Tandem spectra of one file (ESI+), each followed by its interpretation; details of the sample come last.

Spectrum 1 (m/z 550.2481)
top: 370.1842 [C16H29NNaO7+] 550.2473 [precursor]. mid: 203.0527 [C6H12NaO6+] 372.2015 [C18H30NO7+] 388.1940 [C16H31NNaO8+]. low: 268.1514 [C12H23NNaO4+] 282.1673 [C13H25NNaO4+].
Likely formula C22H41NO13 ([M+Na]+, ion C22H41NNaO13+). Confidence 0.75. tR 2.0 min.

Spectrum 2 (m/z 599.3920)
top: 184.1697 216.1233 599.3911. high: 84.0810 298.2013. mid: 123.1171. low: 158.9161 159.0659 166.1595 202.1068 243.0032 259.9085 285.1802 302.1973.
Formula candidates: C31H55N2O9+ (score 0.22, explains 92%). Small ions: 166.1595 C11H20N+, 123.1171 C9H15+, 84.0810 C5H10N+. tR 2.1 min.

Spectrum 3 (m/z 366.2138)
top: 366.2122 [precursor]. high: 274.1647 [C13H24NO5+ (loss of C3H8O3)] 348.2033 [C16H30NO7+ (loss of H2O)]. mid: 256.1545 [C13H22NO4+] 258.1704 [C13H24NO4+]. low: 76.9489 79.0547 [C6H7+] 81.0702 [C6H9+] 87.0439 [C4H7O2+] 91.0541 [C7H7+] 93.0700 [C7H9+] 95.0859 [C7H11+] 97.1015 [C7H13+] 102.0552 [C4H8NO2+] 107.0855 [C8H11+] 109.1016 [C8H13+] 120.0656 [C4H10NO3+] 123.1171 [C9H15+] 124.1122 [C8H14N+] 125.0810 128.8947 152.1067 [C9H14NO+] 166.1227 [C10H16NO+] 169.1220 [C10H17O2+] 173.0470 [C10H7NO2+•] 184.1334 [C10H18NO2+] 292.1754 [C13H26NO6+ (loss of C3H6O2)].
Likely formula C16H31NO8 ([M+H]+, ion C16H32NO8+). Confidence 0.80. tR 2.1 min.

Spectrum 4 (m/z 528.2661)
top: 366.2128 [C16H32NO8+]. mid: 120.0657 [C4H10NO3+] 256.1547 [C13H22NO4+] 274.1651 [C13H24NO5+] 348.2024 [C16H30NO7+]. low: 124.1123 [C8H14N+] 258.1706 [C13H24NO4+].
Likely formula C22H41NO13 ([M+H]+, ion C22H42NO13+). Confidence 0.85. tR 2.1 min.

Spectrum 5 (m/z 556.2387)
top: 137.0599 [C8H9O2+] 161.0600 [C10H9O2+] 179.0704 [C10H11O3+]. high: 119.0494 [C8H7O+] 131.0493 [C9H7O+] 151.0756 [C9H11O2+] 163.0753 [C10H11O2+] 187.0754 [C12H11O2+] 311.1275. mid: 85.0285 [C4H5O2+] 91.0544 [C7H7+] 133.0284 [C8H5O2+] 133.0654 [C9H9O+] 140.0681 147.0445 [C9H7O2+] 165.0546 [C9H9O3+] 175.0759 [C11H11O2+] 251.1055 279.1020 [C18H15O3+]. low: 103.0543 [C8H7+] 105.0701 [C8H9+] 145.0492 [C6H9O4+] 162.0674 177.0542 [C10H9O3+] 217.0868 [C13H13O3+] 291.1019 [C19H15O3+] 341.1391.
Tentatively COc1cc(C(OC2OC(CO)C(O)C(O)C2O)C(CO)Oc2ccc(C=CCO)cc2OC)ccc1O or a related isomer (C26H34O12, [M+NH4]+). Confidence 0.53. tR 2.2 min.
Ranked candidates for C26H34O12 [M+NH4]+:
- Citrusin A, COc1cc(C=CCO)ccc1OC(CO)C(O)c1ccc(OC2OC(CO)C(O)C(O)C2O)c(OC)c1: 0.30
- COc1ccc(C(OC2OC(CO)C(O)C(O)C2O)C(CO)Oc2ccc(C=CCO)cc2OC)cc1O: 0.13
- COc1cc(C(OC2OC(CO)C(O)C(O)C2O)C(CO)Oc2ccc(C=CCO)cc2OC)ccc1O: 0.11
- COc1cc(C(O)C(CO)Oc2ccc(C=CCOC3OC(CO)C(O)C(O)C3O)cc2OC)ccc1O: 0.07
- COc1cc(C(O)C(COC2OC(CO)C(O)C(O)C2O)Oc2ccc(C=CCO)cc2OC)ccc1O: 0.07
- other: 0.32

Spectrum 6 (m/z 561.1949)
top: 561.1945 [precursor]. mid: 202.0606 [C10H11NaO3+•] 203.0529 [C6H12NaO6+]. low: 137.9243 185.0419 [C6H10NaO5+] 201.0364 [C6H10NaO6+] 290.8336 351.1211 [C19H20NaO5+] 381.1293 440.7792 531.7738.
Tentatively COc1cc(C(OC2OC(CO)C(O)C(O)C2O)C(CO)Oc2ccc(C=CCO)cc2OC)ccc1O or a related isomer (C26H34O12, [M+Na]+). Class: Organooxygen compounds. Confidence 0.53. tR 2.3 min.
Ranked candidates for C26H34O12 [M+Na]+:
- COc1cc(C(OC2OC(CO)C(O)C(O)C2O)C(CO)Oc2ccc(C=CCO)cc2OC)ccc1O: 0.23
- COc1ccc(C(OC2OC(CO)C(O)C(O)C2O)C(CO)Oc2ccc(C=CCO)cc2OC)cc1O: 0.10
- Citrusin A, COc1cc(C=CCO)ccc1OC(CO)C(O)c1ccc(OC2OC(CO)C(O)C(O)C2O)c(OC)c1: 0.06
- COc1cc(C(O)C(COC2OC(CO)C(O)C(O)C2O)Oc2ccc(C=CCO)cc2OC)ccc1O: 0.05
- other: 0.56

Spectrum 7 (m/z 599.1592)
top: 599.1573 [precursor]. high: 379.1011 567.1320 [C23H28NaO15+ (loss of CH4O)]. low: 102.0914 115.1556 421.1089.
Likely formula C24H32O16 ([M+Na]+, ion C24H32NaO16+). A better scan would help confirm this. Confidence 0.82. tR 2.4 min.

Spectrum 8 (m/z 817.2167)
top: 207.0653 [C11H11O4+]. high: 175.0392 [C10H7O3+]. mid: 299.0554 [C16H11O6+] 329.0656 [C17H13O7+]. low: 119.0492 [C8H7O+] 142.9047 147.0435 [C9H7O2+] 287.0557 [C15H11O6+] 351.1056 353.0654 [C19H13O7+] 383.0756 [C20H15O8+] 431.0939 449.1069 [C21H21O11+] 640.8834.
Tentatively 7-O-(6-sinapoylglucosyl)isoorientin, COc1cc(C=CC(=O)OCC2OC(Oc3cc4oc(-c5ccc(O)c(O)c5)cc(=O)c4c(O)c3C3OC(CO)C(O)C(O)C3O)C(O)C(O)C2O)cc(OC)c1O or a related isomer (C38H40O20, [M+H]+). Class: Flavonoids. Confidence 0.53. tR 2.4 min.
Ranked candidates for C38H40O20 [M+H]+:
- 7-O-(6-sinapoylglucosyl)isoorientin, COc1cc(C=CC(=O)OCC2OC(Oc3cc4oc(-c5ccc(O)c(O)c5)cc(=O)c4c(O)c3C3OC(CO)C(O)C(O)C3O)C(O)C(O)C2O)cc(OC)c1O: 0.27
- other: 0.73

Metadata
Sample origin: Cucumis melo
Mass spectrometer: Q Exactive
Sample metadata: treatment: Bacillus FZB42; material: stem 2
Study: bacterized plants
